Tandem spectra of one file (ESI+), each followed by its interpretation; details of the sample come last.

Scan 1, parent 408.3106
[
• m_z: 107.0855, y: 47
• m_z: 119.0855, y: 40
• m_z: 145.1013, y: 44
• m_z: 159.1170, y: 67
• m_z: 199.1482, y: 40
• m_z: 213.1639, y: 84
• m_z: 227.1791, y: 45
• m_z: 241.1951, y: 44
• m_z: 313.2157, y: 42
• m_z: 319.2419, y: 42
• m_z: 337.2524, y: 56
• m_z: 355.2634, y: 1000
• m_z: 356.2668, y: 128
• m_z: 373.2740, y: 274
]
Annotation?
Tentatively 7alpha-hydroxy-3-oxo-5beta-cholan-24-oate, CC(CCC(=O)O)C1CCC2C3C(O)CC4CC(=O)CCC4(C)C3CCC12C or a related isomer (C24H38O4, [M+NH4]+). Class: Steroids and steroid derivatives. Retention time: 260 s.
Peak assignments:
- m/z 107.0855 C8H11+
- m/z 145.1013 C11H13+
- m/z 159.1170 C12H15+
- m/z 213.1639 C16H21+ (loss of C8H21NO4)
- m/z 313.2157 C21H29O2+ (loss of C3H13NO2)
- m/z 319.2419 C24H31+ (loss of H11NO4)
- m/z 337.2524 C24H33O+ (loss of H9NO3)
- m/z 355.2634 C24H35O2+ (loss of 2 H2O + NH3)
- m/z 373.2740 C24H37O3+ (loss of H2O + NH3)
Candidates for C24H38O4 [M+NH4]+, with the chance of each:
- Apocholic acid, CC(CCC(=O)O)C1CCC2=C3CCC4CC(O)CCC4(C)C3CC(O)C21C (30%)
- 7alpha-hydroxy-3-oxo-5beta-cholan-24-oate, CC(CCC(=O)O)C1CCC2C3C(O)CC4CC(=O)CCC4(C)C3CCC12C (12%)
- none of these (58%)

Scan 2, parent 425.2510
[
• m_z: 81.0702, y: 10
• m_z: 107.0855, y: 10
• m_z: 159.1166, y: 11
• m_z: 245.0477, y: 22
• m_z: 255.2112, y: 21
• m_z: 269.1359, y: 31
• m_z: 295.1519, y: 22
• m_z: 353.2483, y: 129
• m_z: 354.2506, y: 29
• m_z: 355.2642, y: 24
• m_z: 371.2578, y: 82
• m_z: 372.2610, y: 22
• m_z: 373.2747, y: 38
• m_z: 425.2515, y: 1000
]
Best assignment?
Best ion formula, uncertain: C21H38NaO7+. Another ion of the same compound would help confirm this. Retention time: 267 s.

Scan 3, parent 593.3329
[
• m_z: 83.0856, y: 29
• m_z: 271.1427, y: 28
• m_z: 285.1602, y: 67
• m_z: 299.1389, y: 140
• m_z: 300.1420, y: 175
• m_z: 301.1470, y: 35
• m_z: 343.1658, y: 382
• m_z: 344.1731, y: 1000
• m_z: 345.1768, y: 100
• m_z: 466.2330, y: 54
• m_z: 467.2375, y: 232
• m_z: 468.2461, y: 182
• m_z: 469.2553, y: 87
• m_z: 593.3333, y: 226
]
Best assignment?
[M+H]+ of C33H44N4O6; best candidate, uncertain: Urobilinogen, CCC1=C(C)C(Cc2[nH]c(Cc3[nH]c(CC4NC(=O)C(C)=C4CC)c(C)c3CCC(=O)O)c(CCC(=O)O)c2C)NC1=O. Class: Tetrapyrroles and derivatives. Retention time: 262 s.
Peak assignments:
- m/z 285.1602 C17H21N2O2+
- m/z 299.1389 C17H19N2O3+
- m/z 300.1420 C12H20N4O5+•
- m/z 343.1658 C19H23N2O4+
- m/z 344.1731 C19H24N2O4+•
- m/z 466.2330 C26H32N3O5+ (loss of C7H13NO)
- m/z 593.3333 C33H45N4O6+ precursor
Candidates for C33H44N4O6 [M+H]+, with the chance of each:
- Urobilinogen, CCC1=C(C)C(Cc2[nH]c(Cc3[nH]c(CC4NC(=O)C(C)=C4CC)c(C)c3CCC(=O)O)c(CCC(=O)O)c2C)NC1=O (51%)
- CCC=C(C)C(Cc1[nH]c(C=C2N=C(CC3NC(=O)C(C)=C3CC)C(C)=C2CCC(=O)O)c(CCC(=O)O)c1C)NC=O (9%)
- none of these (40%)

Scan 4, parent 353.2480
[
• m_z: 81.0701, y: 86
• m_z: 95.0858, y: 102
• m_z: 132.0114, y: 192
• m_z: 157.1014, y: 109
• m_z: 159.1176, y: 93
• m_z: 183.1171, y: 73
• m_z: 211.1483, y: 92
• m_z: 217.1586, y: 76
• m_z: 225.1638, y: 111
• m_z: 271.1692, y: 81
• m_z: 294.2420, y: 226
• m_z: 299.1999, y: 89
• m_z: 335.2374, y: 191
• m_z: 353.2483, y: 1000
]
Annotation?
Ion formula C24H33O2+; adduct and structure open. Class: Steroids and steroid derivatives. Possibly formed in the source. Retention time: 254 s.
Peak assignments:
- m/z 81.0701 C6H9+
- m/z 95.0858 C7H11+
- m/z 157.1014 C12H13+ (loss of C12H20O2)
- m/z 159.1176 C12H15+ (loss of C12H18O2)
- m/z 183.1171 C14H15+ (loss of C10H18O2)
- m/z 211.1483 C16H19+ (loss of C8H14O2)
- m/z 217.1586 C15H21O+ (loss of C9H12O)
- m/z 225.1638 C17H21+ (loss of C7H12O2)
- m/z 271.1692 C18H23O2+ (loss of C6H10)
- m/z 299.1999 C20H27O2+ (loss of C4H6)
- m/z 335.2374 C24H31O+ (loss of H2O)
- m/z 353.2483 C24H33O2+ precursor

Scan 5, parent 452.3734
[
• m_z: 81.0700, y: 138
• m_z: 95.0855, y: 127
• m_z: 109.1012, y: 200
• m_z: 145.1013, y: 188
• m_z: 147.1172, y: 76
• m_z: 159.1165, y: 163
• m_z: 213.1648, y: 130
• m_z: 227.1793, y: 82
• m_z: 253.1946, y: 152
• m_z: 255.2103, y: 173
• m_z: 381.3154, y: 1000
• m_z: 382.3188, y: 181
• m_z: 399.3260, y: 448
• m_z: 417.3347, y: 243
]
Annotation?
Ion C27H50NO4+, likely [M+NH4]+ of C27H46O4; structure open. Class: Steroids and steroid derivatives. Retention time: 268 s.
Peak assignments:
- m/z 81.0700 C6H9+
- m/z 95.0855 C7H11+
- m/z 109.1012 C8H13+
- m/z 145.1013 C11H13+
- m/z 147.1172 C11H15+
- m/z 159.1165 C12H15+
- m/z 213.1648 C16H21+
- m/z 227.1793 C17H23+
- m/z 381.3154 C27H41O+ (loss of H9NO3)
- m/z 399.3260 C27H43O2+ (loss of 2 H2O + NH3)
Candidates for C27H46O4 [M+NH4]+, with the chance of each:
- 3alpha,7alpha,12alpha-trihydroxy-5beta-cholestan-26-al, CC(C=O)CCCC(C)C1CCC2C3C(O)CC4CC(O)CCC4(C)C3CC(O)C12C (12%)
- 5-Cholestene-3beta,7alpha,12alpha,25-tetrol, CC(CCCC(C)(C)O)C1CCC2C3C(O)C=C4CC(O)CCC4(C)C3CC(O)C12C (4%)
- CC(CCC(O)C(C)(C)O)C1CCC2C3C(O)CC4CC(=O)CCC4(C)C3CCC12C (3%)
- none of these (81%)

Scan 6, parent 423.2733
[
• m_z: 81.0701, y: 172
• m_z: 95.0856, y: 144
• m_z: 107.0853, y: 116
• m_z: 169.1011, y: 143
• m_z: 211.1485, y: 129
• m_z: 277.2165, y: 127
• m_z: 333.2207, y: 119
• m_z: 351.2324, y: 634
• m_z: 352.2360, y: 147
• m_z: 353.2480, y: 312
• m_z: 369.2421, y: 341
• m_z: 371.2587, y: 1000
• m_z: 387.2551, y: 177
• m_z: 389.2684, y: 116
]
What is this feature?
Ion formula C24H39O6+; adduct and structure open. Class: Steroids and steroid derivatives. Retention time: 259 s.
Peak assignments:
- m/z 81.0701 C6H9+
- m/z 95.0856 C7H11+
- m/z 107.0853 C8H11+
- m/z 169.1011 C13H13+
- m/z 211.1485 C16H19+
- m/z 277.2165 C18H29O2+ (loss of C6H10O4)
- m/z 333.2207 C24H29O+ (loss of H10O5)
- m/z 351.2324 C24H31O2+ (loss of H8O4)
- m/z 369.2421 C24H33O3+ (loss of 3 H2O)

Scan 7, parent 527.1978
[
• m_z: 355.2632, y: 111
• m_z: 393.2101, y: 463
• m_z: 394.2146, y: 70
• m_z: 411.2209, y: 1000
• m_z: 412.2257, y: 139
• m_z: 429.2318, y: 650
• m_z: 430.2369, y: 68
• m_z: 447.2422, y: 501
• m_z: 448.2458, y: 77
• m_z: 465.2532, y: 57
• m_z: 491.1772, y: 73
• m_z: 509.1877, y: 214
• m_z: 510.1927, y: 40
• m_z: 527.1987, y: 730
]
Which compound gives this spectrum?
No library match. Candidate ion formulas, none certain: C25H36ClN2O6S+ (score 0.12, explains 88%); C31H31N2O4S+ (score 0.10, explains 81%). Neutral losses: H2O to 509.1877, SO3 to 447.2422. Retention time: 259 s.

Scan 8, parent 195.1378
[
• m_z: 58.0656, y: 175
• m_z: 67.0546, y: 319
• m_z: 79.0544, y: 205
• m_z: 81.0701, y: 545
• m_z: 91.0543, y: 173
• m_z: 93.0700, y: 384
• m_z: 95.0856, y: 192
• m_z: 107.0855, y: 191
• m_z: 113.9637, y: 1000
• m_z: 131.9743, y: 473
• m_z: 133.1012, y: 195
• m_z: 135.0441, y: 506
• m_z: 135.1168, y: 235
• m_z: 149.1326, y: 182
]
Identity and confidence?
Ion formula C12H19O2+; adduct and structure open. Retention time: 265 s.
Peak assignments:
- m/z 67.0546 C5H7+ (loss of C7H12O2)
- m/z 79.0544 C6H7+ (loss of C6H12O2)
- m/z 81.0701 C6H9+ (loss of C6H10O2)
- m/z 91.0543 C7H7+ (loss of C5H12O2)
- m/z 93.0700 C7H9+ (loss of C5H10O2)
- m/z 95.0856 C7H11+ (loss of C5H8O2)
- m/z 107.0855 C8H11+ (loss of C4H8O2)
- m/z 133.1012 C10H13+ (loss of C2H6O2)
- m/z 135.1168 C10H15+ (loss of C2H4O2)
- m/z 149.1326 C11H17+ (loss of CH2O2)

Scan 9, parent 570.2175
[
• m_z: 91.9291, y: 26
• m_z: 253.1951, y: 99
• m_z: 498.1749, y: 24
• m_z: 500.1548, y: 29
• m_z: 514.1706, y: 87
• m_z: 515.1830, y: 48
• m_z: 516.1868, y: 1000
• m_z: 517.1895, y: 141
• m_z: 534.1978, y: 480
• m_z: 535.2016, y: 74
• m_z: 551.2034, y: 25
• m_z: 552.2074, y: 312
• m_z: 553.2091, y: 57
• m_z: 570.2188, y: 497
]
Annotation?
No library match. Formula: undetermined. Neutral losses: H2O to 552.2074, 2 H2O to 534.1978, 3 H2O to 516.1868. Retention time: 246 s.

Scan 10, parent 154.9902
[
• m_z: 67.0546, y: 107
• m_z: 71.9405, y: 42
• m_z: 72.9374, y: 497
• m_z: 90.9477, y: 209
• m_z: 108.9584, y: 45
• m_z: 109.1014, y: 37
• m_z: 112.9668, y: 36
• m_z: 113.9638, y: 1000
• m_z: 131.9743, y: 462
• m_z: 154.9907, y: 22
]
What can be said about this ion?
Reads as inorganic or metal-containing ion. Retention time: 265 s.

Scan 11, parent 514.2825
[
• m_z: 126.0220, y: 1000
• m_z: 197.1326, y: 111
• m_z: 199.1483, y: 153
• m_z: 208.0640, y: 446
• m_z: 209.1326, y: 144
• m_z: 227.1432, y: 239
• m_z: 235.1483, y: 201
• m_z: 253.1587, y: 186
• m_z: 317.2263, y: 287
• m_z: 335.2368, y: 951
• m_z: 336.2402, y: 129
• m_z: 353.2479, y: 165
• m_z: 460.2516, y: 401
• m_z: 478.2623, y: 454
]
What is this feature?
[M+H]+ of C26H43NO7S; best candidate, uncertain: 7-oxo-taurodeoxycholate, CC(CCC(=O)NCCS(=O)(=O)O)C1CCC2C3C(=O)CC4CC(O)CCC4(C)C3CC(O)C12C. Class: Steroids and steroid derivatives. Retention time: 243 s.
Peak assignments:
- m/z 126.0220 C2H8NO3S+
- m/z 197.1326 C15H17+
- m/z 199.1483 C15H19+
- m/z 208.0640 C7H14NO4S+
- m/z 209.1326 C16H17+
- m/z 227.1432 C16H19O+
- m/z 235.1483 C18H19+
- m/z 253.1587 C18H21O+
- m/z 317.2263 C24H29+ (loss of C2H15NO7S)
- m/z 335.2368 C24H31O+ (loss of C2H13NO6S)
- m/z 353.2479 C24H33O2+ (loss of C2H11NO5S)
- m/z 460.2516 C26H38NO4S+ (loss of 3 H2O)
- m/z 478.2623 C26H40NO5S+ (loss of 2 H2O)
Candidates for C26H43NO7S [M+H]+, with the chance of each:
- 7-oxo-taurodeoxycholate, CC(CCC(=O)NCCS(=O)(=O)O)C1CCC2C3C(=O)CC4CC(O)CCC4(C)C3CC(O)C12C (54%)
- none of these (46%)

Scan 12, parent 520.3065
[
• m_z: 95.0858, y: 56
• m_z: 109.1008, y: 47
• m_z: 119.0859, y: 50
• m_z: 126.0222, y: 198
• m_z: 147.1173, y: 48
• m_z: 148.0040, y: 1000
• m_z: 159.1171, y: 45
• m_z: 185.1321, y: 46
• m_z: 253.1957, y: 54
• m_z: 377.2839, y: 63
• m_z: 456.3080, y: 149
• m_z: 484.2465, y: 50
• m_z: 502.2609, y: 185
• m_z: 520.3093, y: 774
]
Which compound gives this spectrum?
Ion C27H47NNaO5S+, likely [M+Na]+ of C27H47NO5S; structure open. Retention time: 264 s.
Peak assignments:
- m/z 95.0858 C7H11+
- m/z 109.1008 C8H13+
- m/z 119.0859 C9H11+
- m/z 126.0222 C2H8NO3S+
- m/z 147.1173 C11H15+
- m/z 148.0040 C2H7NNaO3S+
- m/z 159.1171 C12H15+
- m/z 185.1321 C14H17+
- m/z 377.2839 C22H42NaOS+ (loss of C5H5NO4)
- m/z 456.3080 C26H43NNaO4+ (loss of CH4OS)
- m/z 520.3093 C27H47NNaO5S+ precursor
Candidates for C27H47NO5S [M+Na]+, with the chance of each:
- CC(CCC(=O)NCCS(=O)(=O)O)C1CCC2C1(C)CCC1C3(C)CCCCC3CC(O)C12C (10%)
- COC1CCC2(C)C(CCC3C2CCC2(C)C(C(C)CCC(=O)NCCS(=O)(=O)O)CCC32)C1 (in silico) (7%)
- CC1CCC2(C)C(C1)CC(O)C1C2CCC2(C)C(C(C)CCC(=O)NCCS(=O)(=O)O)CCC12 (5%)
- CC(CCCC(=O)NCCS(=O)(=O)O)C1CCC2C3CCC4CC(O)CCC4(C)C3CCC12C (in silico) (4%)
- CC(CCC(=O)NCCS(=O)(=O)O)C1CCC2C3CC(C)C4CC(O)CCC4(C)C3CCC12C (4%)
- none of these (70%)

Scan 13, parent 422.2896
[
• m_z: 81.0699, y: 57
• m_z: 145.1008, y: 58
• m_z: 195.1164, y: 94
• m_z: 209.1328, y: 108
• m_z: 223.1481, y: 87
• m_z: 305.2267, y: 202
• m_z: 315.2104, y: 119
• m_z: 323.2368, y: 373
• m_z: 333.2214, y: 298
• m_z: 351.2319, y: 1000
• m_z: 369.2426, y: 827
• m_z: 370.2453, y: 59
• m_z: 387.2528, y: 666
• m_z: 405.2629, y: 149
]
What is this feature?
Tentatively 3a-7,12-diketo-cholanic-acid, CC(CCC(=O)O)C1CCC2C3C(=O)CC4CC(O)CCC4(C)C3CC(=O)C12C or a related isomer (C24H36O5, [M+NH4]+). Class: Steroids and steroid derivatives. Retention time: 264 s.
Peak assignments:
- m/z 81.0699 C6H9+
- m/z 145.1008 C11H13+
- m/z 195.1164 C15H15+
- m/z 209.1328 C16H17+
- m/z 223.1481 C17H19+ (loss of C7H21NO5)
- m/z 305.2267 C23H29+ (loss of CH11NO5)
- m/z 323.2368 C23H31O+ (loss of CH9NO4)
- m/z 333.2214 C24H29O+ (loss of H11NO4)
- m/z 351.2319 C24H31O2+ (loss of H9NO3)
- m/z 369.2426 C24H33O3+ (loss of 2 H2O + NH3)
- m/z 387.2528 C24H35O4+ (loss of H2O + NH3)
- m/z 405.2629 C24H37O5+ (loss of NH3)
Candidates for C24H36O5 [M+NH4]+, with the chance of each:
- 3a-7,12-diketo-cholanic-acid, CC(CCC(=O)O)C1CCC2C3C(=O)CC4CC(O)CCC4(C)C3CC(=O)C12C (30%)
- 3alpha-Hydroxy-1,7-dioxo-5beta-cholan-24-oic Acid, CC(CCC(=O)O)C1CCC2C3C(=O)CC4CC(O)CC(=O)C4(C)C3CCC12C (5%)
- CC(CCC(=O)O)C1CCC2C3CC(=O)C4CC(=O)CCC4(C)C3CC(O)C12C (3%)
- none of these (62%)

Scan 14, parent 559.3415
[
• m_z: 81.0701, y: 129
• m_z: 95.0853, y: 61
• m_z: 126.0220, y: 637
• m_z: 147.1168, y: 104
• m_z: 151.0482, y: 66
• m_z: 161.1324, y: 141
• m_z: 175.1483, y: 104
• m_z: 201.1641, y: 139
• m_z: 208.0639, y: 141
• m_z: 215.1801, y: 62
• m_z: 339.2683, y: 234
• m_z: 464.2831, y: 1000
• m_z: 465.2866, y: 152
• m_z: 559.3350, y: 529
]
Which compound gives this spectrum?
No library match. Formula: undetermined. Small ions: 161.1324 C12H17+, 147.1168 C11H15+, 95.0853 C7H11+, 81.0701 C6H9+. Retention time: 257 s.

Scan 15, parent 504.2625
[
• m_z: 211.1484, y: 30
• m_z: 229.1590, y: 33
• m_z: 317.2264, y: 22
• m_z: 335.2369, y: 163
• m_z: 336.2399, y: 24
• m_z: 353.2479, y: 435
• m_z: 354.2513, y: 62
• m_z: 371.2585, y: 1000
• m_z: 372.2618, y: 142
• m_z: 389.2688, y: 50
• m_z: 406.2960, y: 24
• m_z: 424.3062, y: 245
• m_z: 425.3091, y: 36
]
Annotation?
Best ion formula, uncertain: C24H42NO8S+. Retention time: 252 s.

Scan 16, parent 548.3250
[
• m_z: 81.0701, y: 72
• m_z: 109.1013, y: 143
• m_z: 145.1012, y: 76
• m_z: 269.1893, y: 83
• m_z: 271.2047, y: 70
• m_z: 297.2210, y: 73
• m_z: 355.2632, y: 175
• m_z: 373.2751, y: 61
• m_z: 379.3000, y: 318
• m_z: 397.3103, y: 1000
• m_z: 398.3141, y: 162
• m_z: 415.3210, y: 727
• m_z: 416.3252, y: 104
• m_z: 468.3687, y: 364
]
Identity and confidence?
Best ion formula, uncertain: C27H50NO8S+. Retention time: 262 s.

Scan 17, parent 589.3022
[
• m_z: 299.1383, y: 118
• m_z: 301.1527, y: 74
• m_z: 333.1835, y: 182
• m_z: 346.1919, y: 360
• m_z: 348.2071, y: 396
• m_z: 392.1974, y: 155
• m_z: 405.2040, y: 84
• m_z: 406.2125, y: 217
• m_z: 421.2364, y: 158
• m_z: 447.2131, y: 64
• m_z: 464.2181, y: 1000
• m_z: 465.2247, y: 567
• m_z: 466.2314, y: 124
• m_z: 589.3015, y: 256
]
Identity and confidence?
Ion C33H41N4O6+, likely [M+H]+ of C33H40N4O6; structure open. Class: Tetrapyrroles and derivatives. Retention time: 261 s.
Peak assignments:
- m/z 299.1383 C17H19N2O3+
- m/z 333.1835 C21H23N3O+•
- m/z 346.1919 C22H24N3O+
- m/z 348.2071 C22H26N3O+
- m/z 392.1974 C23H26N3O3+ (loss of C10H15NO3)
- m/z 406.2125 C24H28N3O3+ (loss of C9H13NO3)
- m/z 464.2181 C26H30N3O5+ (loss of C7H11NO)
- m/z 465.2247 C26H31N3O5+•
- m/z 589.3015 C33H41N4O6+ precursor
Candidates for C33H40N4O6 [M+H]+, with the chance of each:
- CC=C1C(=CC2=NC(=Cc3[nH]c(CC4NC(=O)C(CC)=C4C)c(C)c3CCC(=O)O)C(CCC(=O)O)=C2C)NC(=O)C1C (in silico) (10%)
- none of these (90%)

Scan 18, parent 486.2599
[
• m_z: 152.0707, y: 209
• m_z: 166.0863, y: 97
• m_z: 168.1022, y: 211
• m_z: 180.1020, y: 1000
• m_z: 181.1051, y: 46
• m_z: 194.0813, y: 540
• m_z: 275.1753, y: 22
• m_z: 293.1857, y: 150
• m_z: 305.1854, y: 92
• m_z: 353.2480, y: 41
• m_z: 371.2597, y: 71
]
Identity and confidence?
Ion C26H36N3O6+, likely [M+H]+ of C26H35N3O6; structure open. Retention time: 255 s.
Peak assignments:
- m/z 152.0707 C8H10NO2+
- m/z 166.0863 C9H12NO2+
- m/z 168.1022 C9H14NO2+
- m/z 180.1020 C10H14NO2+
- m/z 194.0813 C10H12NO3+
- m/z 293.1857 C16H25N2O3+ (loss of C10H11NO3)
- m/z 305.1854 C17H25N2O3+ (loss of C9H11NO3)
- m/z 353.2480 C24H33O2+ (loss of C2H3N3O4)
Candidates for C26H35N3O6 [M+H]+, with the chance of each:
- CCC1C(=O)NC(Cc2[nH]c(Cc3[nH]c(C=O)c(C)c3CCC(=O)O)c(CCC(=O)O)c2C)C1C (in silico) (12%)
- none of these (88%)

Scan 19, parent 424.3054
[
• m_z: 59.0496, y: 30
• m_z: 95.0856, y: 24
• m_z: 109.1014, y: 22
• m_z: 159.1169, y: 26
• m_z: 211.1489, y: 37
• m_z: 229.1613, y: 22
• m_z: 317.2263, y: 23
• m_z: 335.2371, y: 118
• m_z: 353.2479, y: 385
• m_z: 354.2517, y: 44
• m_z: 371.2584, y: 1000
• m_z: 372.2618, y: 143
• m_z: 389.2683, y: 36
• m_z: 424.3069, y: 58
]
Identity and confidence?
Likely 3-Dehydrocholic acid, CC(CCC(=O)O)C1CCC2C3C(O)CC4CC(=O)CCC4(C)C3CC(O)C12C or a close isomer (C24H38O5, [M+NH4]+). Class: Steroids and steroid derivatives. Retention time: 253 s.
Peak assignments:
- m/z 335.2371 C24H31O+ (loss of H11NO4)
- m/z 353.2479 C24H33O2+ (loss of H9NO3)
- m/z 371.2584 C24H35O3+ (loss of 2 H2O + NH3)
- m/z 424.3069 C24H42NO5+ precursor
Candidates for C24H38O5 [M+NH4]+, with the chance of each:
- 3-Dehydrocholic acid, CC(CCC(=O)O)C1CCC2C3C(O)CC4CC(=O)CCC4(C)C3CC(O)C12C (39%)
- none of these (61%)

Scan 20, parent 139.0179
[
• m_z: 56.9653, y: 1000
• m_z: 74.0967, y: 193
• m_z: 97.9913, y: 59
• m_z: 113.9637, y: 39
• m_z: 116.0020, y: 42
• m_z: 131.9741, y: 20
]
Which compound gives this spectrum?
Reads as inorganic or metal-containing ion. Retention time: 263 s.

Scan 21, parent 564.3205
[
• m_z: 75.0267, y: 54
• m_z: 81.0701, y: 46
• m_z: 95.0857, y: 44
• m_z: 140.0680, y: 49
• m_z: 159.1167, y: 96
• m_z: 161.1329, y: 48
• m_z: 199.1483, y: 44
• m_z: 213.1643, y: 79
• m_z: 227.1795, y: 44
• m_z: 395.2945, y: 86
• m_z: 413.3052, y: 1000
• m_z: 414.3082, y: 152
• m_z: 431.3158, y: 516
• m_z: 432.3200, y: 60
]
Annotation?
Ion C27H50NO9S+, likely [M+NH4]+ of C27H46O9S; structure open. Retention time: 268 s.

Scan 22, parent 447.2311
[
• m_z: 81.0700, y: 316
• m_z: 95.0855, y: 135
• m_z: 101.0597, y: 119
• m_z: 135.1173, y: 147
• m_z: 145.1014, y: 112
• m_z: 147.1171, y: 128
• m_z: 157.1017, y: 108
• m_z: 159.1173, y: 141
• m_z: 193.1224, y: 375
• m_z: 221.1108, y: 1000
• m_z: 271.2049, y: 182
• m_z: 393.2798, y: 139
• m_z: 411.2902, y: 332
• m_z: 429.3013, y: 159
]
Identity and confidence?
Best ion formula, uncertain: C24H35N2O4S+. Retention time: 256 s.
Peak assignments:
- m/z 81.0700 C6H9+
- m/z 95.0855 C7H11+
- m/z 101.0597 C5H9O2+
- m/z 135.1173 C10H15+
- m/z 145.1014 C11H13+
- m/z 147.1171 C11H15+
- m/z 157.1017 C12H13+
- m/z 159.1173 C12H15+
- m/z 193.1224 C12H17O2+
- m/z 221.1108 C12H17N2S+
- m/z 271.2049 C19H27O+ (loss of C5H8N2O3S)

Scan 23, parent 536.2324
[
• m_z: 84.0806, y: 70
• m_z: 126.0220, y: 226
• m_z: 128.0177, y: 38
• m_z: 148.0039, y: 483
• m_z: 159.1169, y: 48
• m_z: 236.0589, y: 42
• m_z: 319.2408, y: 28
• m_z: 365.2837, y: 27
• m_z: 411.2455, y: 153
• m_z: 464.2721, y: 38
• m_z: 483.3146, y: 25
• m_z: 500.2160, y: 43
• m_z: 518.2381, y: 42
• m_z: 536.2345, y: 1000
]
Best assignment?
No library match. Formula: undetermined. Small ions: 159.1169 C12H15+, 84.0806 C5H10N+. Retention time: 241 s.

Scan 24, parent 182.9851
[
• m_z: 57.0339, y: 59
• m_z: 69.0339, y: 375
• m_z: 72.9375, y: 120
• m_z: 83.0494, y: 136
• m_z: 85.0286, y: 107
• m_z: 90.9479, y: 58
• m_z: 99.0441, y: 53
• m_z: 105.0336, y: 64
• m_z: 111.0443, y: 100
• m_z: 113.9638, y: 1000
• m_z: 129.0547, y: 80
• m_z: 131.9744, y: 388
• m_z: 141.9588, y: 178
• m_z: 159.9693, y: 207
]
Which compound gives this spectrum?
Reads as inorganic or metal-containing ion. Retention time: 244 s.

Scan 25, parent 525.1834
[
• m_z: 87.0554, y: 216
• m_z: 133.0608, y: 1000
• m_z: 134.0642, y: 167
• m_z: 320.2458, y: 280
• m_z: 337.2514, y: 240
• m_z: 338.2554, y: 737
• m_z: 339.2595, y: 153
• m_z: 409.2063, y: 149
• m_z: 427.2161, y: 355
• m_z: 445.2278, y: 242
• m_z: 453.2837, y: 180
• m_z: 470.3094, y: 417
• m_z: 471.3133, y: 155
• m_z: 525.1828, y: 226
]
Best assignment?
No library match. Formula: undetermined. Neutral losses: SO3 to 445.2278. Small ions: 87.0554 C3H7N2O+. Retention time: 255 s.

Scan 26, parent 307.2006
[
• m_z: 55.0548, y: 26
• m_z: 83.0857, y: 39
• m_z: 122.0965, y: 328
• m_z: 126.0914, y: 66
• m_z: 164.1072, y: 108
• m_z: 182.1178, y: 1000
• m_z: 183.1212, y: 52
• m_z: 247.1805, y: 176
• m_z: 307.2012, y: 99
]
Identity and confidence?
Best ion formula, uncertain: C17H27N2O3+. Retention time: 247 s.
Peak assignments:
- m/z 122.0965 C8H12N+ (loss of C9H15NO3)
- m/z 126.0914 C7H12NO+ (loss of C10H15NO2)
- m/z 164.1072 C10H14NO+ (loss of C7H13NO2)
- m/z 182.1178 C10H16NO2+ (loss of C7H11NO)
- m/z 247.1805 C15H23N2O+ (loss of C2H4O2)
- m/z 307.2012 C17H27N2O3+ precursor

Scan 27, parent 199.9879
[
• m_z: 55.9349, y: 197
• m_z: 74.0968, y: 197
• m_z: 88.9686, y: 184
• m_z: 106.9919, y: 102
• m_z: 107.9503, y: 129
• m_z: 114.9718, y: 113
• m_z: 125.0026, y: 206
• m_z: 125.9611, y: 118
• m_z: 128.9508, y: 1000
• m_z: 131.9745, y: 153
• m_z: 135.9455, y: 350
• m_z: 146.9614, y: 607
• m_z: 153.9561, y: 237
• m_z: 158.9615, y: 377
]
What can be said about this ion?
Reads as inorganic or metal-containing ion. Retention time: 258 s.

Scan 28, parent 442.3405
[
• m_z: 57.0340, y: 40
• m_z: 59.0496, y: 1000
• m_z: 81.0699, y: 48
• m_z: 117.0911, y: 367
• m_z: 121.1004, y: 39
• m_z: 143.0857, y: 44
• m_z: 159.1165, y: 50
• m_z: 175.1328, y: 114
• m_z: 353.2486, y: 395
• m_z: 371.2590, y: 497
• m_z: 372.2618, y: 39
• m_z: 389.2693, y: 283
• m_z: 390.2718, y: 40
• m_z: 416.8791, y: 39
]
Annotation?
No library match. Formula: undetermined. Small ions: 117.0911 C6H13O2+, 59.0496 C3H7O+. Retention time: 256 s.

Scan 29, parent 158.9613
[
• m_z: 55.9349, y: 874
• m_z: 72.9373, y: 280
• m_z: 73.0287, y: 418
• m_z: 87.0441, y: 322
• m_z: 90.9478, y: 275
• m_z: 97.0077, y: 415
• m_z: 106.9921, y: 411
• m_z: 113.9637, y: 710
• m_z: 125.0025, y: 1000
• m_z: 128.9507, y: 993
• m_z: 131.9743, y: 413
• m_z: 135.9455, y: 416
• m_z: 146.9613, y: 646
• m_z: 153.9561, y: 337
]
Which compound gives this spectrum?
Reads as inorganic or metal-containing ion. Retention time: 257 s.

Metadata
Sample origin: Mus musculus
Instrument: Q Exactive
Preparation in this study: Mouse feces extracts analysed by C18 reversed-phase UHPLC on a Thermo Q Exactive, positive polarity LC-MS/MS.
Material: feces
Medium: high-fat diet
Genotype: Fpr1 knockout
Study: SEED - Fpr1
